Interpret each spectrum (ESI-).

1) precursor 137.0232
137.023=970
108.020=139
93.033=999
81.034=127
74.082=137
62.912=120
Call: Reads as inorganic or metal-containing ion. This scan alone may not settle the call. It comes off at 1421 s. CE 21.5.

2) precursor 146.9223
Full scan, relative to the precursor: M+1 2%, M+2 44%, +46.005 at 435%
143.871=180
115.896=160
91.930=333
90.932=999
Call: Reads as inorganic or metal-containing ion. It comes off at 1424 s. CE 21.5.

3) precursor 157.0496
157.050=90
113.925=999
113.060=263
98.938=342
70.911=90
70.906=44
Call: Reads as inorganic or metal-containing ion. The spectrum may be mixed. It comes off at 1424 s. CE 21.5.

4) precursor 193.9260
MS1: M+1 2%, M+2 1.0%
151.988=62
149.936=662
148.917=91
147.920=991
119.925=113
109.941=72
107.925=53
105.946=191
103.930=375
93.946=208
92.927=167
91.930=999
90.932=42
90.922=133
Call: Reads as inorganic or metal-containing ion. It comes off at 1425 s. CE 21.5.

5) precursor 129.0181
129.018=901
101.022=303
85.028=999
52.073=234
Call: Reads as inorganic or metal-containing ion. This scan alone may not settle the call. The spectrum may be mixed. It comes off at 1424 s. CE 21.5.

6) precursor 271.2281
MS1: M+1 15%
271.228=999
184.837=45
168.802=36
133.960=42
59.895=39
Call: Ion formula probably C16H31O3-. It comes off at 1423 s. CE 21.5.

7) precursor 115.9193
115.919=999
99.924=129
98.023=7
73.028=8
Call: Reads as inorganic or metal-containing ion. It comes off at 1425 s. CE 21.5.

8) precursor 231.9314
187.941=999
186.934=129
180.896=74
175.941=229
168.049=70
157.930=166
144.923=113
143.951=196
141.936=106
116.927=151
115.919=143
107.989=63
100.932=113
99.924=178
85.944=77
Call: Reads as inorganic or metal-containing ion. It comes off at 1424 s. CE 21.5.

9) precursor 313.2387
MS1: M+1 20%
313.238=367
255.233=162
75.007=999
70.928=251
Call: Ion formula probably C18H33O4-. It comes off at 1422 s. CE 21.5.

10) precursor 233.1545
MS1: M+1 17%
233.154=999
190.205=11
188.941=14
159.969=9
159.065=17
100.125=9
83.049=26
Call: Reads as inorganic or metal-containing ion. This scan alone may not settle the call. It comes off at 1424 s. CE 21.5.

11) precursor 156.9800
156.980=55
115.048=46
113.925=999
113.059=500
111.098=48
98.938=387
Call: Reads as inorganic or metal-containing ion. The spectrum may be mixed. It comes off at 1421 s. CE 21.5.

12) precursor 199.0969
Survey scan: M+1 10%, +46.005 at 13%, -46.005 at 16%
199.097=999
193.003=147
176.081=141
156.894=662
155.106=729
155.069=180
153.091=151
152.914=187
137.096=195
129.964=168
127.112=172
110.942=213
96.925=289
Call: Neutral losses: CO2 to 155.106, CH2O2 to 153.091. No confident formula. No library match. It comes off at 1423 s. CE 21.5.

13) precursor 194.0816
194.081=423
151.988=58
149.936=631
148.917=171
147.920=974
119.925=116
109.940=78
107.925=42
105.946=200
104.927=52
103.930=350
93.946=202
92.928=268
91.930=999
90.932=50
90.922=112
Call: Reads as inorganic or metal-containing ion. The spectrum may be mixed. It comes off at 1422 s. CE 21.5.

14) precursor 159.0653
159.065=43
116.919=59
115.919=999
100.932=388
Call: Reads as inorganic or metal-containing ion. The spectrum may be mixed. It comes off at 1421 s. CE 21.5.

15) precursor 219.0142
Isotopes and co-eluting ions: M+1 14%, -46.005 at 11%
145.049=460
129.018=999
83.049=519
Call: Reads as inorganic or metal-containing ion. This scan alone may not settle the call. It comes off at 1424 s. CE 21.5.

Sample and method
Sample origin: Solanum lycopersicum
Acquired on: Thermo Q Exactive Plus Orbitrap
This injection: strain: Moneymaker; method: C30 reversed phase, negative mode; treatment: hypoxia (48 h waterlogging); extract: isopropanol/chloroform/methanol lipid extraction; material: roots; chromatography: Reversed phase; Thermo Accucore C30 (150 x 2.1mm,2.6um)
Data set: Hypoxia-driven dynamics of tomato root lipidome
